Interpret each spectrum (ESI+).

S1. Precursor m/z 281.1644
55.8979 2
57.0702 2
82.9449 8
84.9598 3
90.9765 5
91.8907 5
125.1231 2
146.0602 18 C9H8NO+
147.0680 10 C9H9NO+•
148.0713 2
155.0936 2
160.0210 2
165.0894 2
168.1747 17
169.1777 3
188.1072 10 C12H14NO+ (loss of C6H7N)
189.1150 7
211.1807 7
216.9508 6
218.9480 3
224.0942 6
225.1022 79 C14H13N2O+ (loss of C4H8)
226.1055 14
234.9610 5
238.1100 25 C15H14N2O+•
239.1178 47 C15H15N2O+ (loss of C3H6)
240.1208 6
253.1693 5 C17H21N2+ (loss of CO)
261.0807 3
281.1646 100 C18H21N2O+ precursor
Result: Best ion formula, uncertain: C18H21N2O+. Eluted at 4.5 min.

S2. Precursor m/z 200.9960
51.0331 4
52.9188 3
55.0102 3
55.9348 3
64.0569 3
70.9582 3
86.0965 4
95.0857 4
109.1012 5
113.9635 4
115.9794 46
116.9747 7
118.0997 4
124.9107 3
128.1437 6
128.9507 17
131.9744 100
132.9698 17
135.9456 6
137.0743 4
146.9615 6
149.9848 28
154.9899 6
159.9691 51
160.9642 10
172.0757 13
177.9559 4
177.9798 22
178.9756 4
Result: Reads as inorganic or metal-containing ion. Eluted at 4.5 min.

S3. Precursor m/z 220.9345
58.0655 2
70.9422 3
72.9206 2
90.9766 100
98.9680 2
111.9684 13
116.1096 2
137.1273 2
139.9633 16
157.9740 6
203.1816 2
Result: Reads as inorganic or metal-containing ion. Eluted at 4.6 min.

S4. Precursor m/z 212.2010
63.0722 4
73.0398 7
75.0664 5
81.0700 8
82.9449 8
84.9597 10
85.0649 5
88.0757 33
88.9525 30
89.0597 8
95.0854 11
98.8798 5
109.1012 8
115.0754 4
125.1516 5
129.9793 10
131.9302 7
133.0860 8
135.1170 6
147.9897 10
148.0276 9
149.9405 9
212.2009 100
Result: Best ion formula, uncertain: C13H26NO+. Eluted at 4.7 min.

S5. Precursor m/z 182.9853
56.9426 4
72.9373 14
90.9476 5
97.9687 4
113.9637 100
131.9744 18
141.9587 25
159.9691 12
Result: Reads as inorganic or metal-containing ion. Eluted at 4.5 min.

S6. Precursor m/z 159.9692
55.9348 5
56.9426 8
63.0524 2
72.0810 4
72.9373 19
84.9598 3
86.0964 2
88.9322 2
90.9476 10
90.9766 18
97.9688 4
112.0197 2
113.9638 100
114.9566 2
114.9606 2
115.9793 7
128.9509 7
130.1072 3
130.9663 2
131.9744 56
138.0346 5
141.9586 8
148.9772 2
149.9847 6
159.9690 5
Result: Reads as inorganic or metal-containing ion. Eluted at 4.6 min.

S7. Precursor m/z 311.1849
57.0703 11 C4H9+
84.9598 2
90.9765 6
106.9505 2
109.1015 2
111.0440 3
123.0807 2
153.0545 8 C8H9O3+
181.0502 2
191.1069 4
192.9111 2
202.8950 2
209.1172 100 C12H17O3+
210.1207 13
237.1120 75 C13H17O4+ (loss of C4H10O)
238.1153 12
248.9007 16
255.1223 13 C13H19O5+ (loss of C4H8)
256.1244 2
266.9113 3
293.1749 5 C17H25O4+ (loss of H2O)
311.1855 4 C17H27O5+ precursor
Result: Likely formula C17H26O5 ([M+H]+, ion C17H27O5+). Eluted at 4.5 min.

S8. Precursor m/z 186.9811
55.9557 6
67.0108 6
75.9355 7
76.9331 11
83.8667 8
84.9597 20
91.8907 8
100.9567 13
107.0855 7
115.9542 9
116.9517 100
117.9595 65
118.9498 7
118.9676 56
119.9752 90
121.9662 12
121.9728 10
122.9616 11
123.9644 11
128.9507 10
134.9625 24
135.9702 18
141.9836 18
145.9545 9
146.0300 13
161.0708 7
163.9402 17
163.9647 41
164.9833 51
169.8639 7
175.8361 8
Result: Reads as inorganic or metal-containing ion. Eluted at 4.5 min.

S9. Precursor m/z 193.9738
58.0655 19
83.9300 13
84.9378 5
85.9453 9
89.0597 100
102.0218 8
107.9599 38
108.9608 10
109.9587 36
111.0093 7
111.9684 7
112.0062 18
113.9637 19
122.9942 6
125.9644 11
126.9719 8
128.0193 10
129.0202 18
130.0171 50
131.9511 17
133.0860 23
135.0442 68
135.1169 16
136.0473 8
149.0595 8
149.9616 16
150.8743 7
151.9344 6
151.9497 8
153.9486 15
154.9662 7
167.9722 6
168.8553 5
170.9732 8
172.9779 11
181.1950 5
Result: Unknown. Eluted at 4.4 min.

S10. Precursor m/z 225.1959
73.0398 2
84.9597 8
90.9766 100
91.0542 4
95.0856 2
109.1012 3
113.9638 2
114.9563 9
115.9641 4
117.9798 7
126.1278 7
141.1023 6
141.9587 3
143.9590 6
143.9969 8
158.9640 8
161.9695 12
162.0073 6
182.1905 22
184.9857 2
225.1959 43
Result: Best ion formula, uncertain: C13H25N2O+. The call may need more than this one scan. Some main peaks are unassigned, so the spectrum may be mixed. Eluted at 4.5 min.

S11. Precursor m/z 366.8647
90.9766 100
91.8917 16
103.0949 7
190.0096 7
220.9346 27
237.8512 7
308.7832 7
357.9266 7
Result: Reads as inorganic or metal-containing ion. Eluted at 4.4 min.

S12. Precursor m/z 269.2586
55.0547 3 C4H7+
57.0704 5 C4H9+
61.0400 17
69.0702 10 C5H9+
71.0858 3 C5H11+
73.0399 71 C2H5N2O+
74.0433 3
80.9480 2
81.0701 2
83.0856 15 C6H11+
85.1012 2
91.8911 1
97.1012 8 C7H13+
111.1170 4 C8H15+
135.0031 2
193.8784 2
226.2529 6 C15H32N+ (loss of HNCO)
269.2585 100 C16H33N2O+ precursor
Result: Likely formula C16H32N2O ([M+H]+, ion C16H33N2O+). Eluted at 4.7 min.

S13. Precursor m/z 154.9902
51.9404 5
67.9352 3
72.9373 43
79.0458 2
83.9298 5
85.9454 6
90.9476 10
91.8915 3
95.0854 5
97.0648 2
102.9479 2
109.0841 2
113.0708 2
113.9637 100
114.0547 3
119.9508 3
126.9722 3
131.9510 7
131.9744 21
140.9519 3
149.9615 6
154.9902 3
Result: Reads as inorganic or metal-containing ion. Eluted at 4.6 min.

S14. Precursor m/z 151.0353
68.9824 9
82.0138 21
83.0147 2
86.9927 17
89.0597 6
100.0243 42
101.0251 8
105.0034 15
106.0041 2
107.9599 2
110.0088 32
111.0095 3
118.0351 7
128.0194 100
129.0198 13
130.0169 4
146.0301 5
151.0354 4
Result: Probably not a sample metabolite as such: magnesium adduct ion, MgC5H7N2O2+. Eluted at 4.7 min.

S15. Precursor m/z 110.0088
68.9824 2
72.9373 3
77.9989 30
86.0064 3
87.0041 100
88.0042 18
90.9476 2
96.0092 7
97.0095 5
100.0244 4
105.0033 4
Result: Probably not a sample metabolite as such: magnesium adduct ion, MgC3H4NO2+. Eluted at 4.6 min.

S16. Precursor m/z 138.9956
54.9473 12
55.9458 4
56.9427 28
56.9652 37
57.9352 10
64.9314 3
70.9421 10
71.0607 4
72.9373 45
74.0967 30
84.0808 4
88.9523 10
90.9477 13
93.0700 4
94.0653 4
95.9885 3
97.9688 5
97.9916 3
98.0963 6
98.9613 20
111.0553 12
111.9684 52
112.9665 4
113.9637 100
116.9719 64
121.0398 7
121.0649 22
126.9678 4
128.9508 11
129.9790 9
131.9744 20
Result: Reads as inorganic or metal-containing ion. Eluted at 4.5 min.

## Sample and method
MS platform: Q Exactive
This injection: blank injection
Study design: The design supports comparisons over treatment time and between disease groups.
Title: Untargeted Metabolomics Samples UCSD
MassIVE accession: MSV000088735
